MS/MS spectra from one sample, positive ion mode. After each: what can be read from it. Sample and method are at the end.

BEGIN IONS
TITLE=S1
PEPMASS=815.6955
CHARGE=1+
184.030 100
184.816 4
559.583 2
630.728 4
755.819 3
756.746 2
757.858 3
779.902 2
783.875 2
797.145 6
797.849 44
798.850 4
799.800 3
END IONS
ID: A weak lead: SM 42:1;O2, C47H96N2O6P, [M]+. This scan alone may not settle the call. (p = 0.66). Retention time: 4082 s.

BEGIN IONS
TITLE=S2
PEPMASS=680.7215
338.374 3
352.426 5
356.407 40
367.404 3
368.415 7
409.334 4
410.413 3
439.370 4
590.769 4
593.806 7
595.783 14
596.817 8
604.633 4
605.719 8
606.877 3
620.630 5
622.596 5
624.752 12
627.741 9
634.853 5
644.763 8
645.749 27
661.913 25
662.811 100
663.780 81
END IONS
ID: Reads as inorganic or metal-containing ion. (p = 0.65). Retention time: 4080 s.

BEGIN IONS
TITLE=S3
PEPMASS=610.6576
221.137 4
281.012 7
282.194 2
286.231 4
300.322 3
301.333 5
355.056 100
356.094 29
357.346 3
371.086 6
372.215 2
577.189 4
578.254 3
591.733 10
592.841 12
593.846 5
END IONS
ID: Reads as siloxane background ion. This scan alone may not settle the call. (p = 0.93). Retention time: 4061 s.

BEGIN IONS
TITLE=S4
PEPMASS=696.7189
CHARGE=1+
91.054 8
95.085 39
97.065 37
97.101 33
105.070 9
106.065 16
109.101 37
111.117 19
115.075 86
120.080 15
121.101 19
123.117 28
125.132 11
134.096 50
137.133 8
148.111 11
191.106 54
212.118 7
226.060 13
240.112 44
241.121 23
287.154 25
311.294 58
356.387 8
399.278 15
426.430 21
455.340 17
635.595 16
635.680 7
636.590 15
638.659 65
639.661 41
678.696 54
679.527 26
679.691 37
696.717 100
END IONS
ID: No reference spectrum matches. No confident formula. Low-mass fragments fit 148.111 C10H14N+, 137.133 C10H17+, 134.096 C9H12N+, 125.132 C9H17+, 123.117 C9H15+, 121.101 C9H13+, 120.080 C8H10N+, 115.075 C6H11O2+, 111.117 C8H15+, 109.101 C8H13+, 106.065 C7H8N+, 105.070 C8H9+, 97.101 C7H13+, 97.065 C6H9O+, 95.085 C7H11+, 91.054 C7H7+. Often a marker: 120.080 (phenylalanine immonium); isomers are possible. Retention time: 4072 s.

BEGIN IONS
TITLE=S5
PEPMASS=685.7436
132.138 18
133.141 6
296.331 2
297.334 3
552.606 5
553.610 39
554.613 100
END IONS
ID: Reads as inorganic or metal-containing ion. This scan alone may not settle the call. (p = 0.78). Retention time: 4058 s.

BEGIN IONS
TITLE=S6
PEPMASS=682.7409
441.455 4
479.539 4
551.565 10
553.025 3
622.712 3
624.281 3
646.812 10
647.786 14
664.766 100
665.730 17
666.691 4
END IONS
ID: Reads as inorganic or metal-containing ion. (p = 0.65). Retention time: 4086 s.

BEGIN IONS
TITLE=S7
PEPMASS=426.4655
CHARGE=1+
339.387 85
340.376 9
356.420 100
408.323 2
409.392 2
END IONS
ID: Composition C28H60NO+; not identified further. This scan alone may not settle the call. Retention time: 4051 s.

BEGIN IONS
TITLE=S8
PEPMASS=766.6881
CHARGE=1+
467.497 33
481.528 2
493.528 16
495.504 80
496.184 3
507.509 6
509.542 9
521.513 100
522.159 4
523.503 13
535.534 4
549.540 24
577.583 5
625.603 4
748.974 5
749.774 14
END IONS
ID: Composition C47H92NO6+; not identified further. This scan alone may not settle the call. Retention time: 4090 s.

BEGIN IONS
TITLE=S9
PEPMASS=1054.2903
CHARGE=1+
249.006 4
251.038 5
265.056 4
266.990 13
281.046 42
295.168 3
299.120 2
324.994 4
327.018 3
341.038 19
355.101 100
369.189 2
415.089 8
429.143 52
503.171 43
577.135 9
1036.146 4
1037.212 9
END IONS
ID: Reads as siloxane background ion. This scan alone may not settle the call. (p = 0.93). Retention time: 4067 s.

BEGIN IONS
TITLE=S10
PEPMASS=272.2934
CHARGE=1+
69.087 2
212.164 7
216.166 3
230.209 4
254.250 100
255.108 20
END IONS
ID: Composition C17H38NO+; not identified further. This scan alone may not settle the call. Much of the strong signal is not assigned to this ion. Retention time: 4082 s.

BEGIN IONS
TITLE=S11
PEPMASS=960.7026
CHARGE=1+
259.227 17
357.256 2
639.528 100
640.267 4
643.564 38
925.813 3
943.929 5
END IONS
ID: Tentative composition C63H94NO6+. This scan alone may not settle the call. Retention time: 4088 s.

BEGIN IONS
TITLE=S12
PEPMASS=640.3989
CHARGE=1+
201.118 3
231.110 22 C11H13N5O+•
240.114 15
242.113 26
351.207 2
399.333 100 C24H41N5+•
400.240 3
472.350 2
519.494 3
520.417 3
533.413 2
535.397 7
580.532 2
593.438 2
608.453 4
609.488 8
END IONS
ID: C42H50N5O+; most likely C42H49N5O as [M+H]+. No structure assigned. Class: Naphthalenes. This scan alone may not settle the call. (p = 0.92). Retention time: 4044 s.
Possible structures for C42H49N5O [M+H]+ (probability): CCCCCCCCCCCCc1ccc(Nc2ccc3ccccc3c2N=Nc2cc(C)c(N=Nc3ccccc3)cc2OC)cc1 0.41 | none of these 0.59

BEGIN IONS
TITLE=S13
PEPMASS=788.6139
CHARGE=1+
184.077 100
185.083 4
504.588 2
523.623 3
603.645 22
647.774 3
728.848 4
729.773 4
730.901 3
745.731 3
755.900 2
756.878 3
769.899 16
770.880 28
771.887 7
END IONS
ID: Tentative composition C44H87NO8P+. This scan alone may not settle the call. Retention time: 4049 s.

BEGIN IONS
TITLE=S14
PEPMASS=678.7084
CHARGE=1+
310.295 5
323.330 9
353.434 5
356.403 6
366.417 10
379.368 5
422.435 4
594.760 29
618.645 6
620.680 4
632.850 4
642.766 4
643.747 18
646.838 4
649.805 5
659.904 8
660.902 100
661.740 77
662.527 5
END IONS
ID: Reads as inorganic or metal-containing ion. (p = 0.65). Retention time: 4078 s.

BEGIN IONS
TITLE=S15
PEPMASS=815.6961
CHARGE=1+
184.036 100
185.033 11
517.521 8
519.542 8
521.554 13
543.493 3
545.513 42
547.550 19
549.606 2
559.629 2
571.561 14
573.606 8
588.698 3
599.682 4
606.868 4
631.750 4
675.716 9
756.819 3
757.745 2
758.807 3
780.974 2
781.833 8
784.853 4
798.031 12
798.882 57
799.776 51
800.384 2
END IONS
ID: A weak lead: SM 42:1;O2, C47H95N2O6P, [M+H]+. Retention time: 4060 s.

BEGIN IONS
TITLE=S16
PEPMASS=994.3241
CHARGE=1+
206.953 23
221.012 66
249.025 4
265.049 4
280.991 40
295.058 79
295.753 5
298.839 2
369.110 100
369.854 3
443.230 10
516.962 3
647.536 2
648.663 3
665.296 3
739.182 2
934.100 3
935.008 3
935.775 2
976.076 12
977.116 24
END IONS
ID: Reads as siloxane background ion. This scan alone may not settle the call. (p = 0.93). Retention time: 4063 s.

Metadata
Organism: Homo sapiens
Acquired on: LTQ Orbitrap Velos
Time: 0 h
Material: primary lung fibroblasts
Treatment: icMERS-CoV infection
Method: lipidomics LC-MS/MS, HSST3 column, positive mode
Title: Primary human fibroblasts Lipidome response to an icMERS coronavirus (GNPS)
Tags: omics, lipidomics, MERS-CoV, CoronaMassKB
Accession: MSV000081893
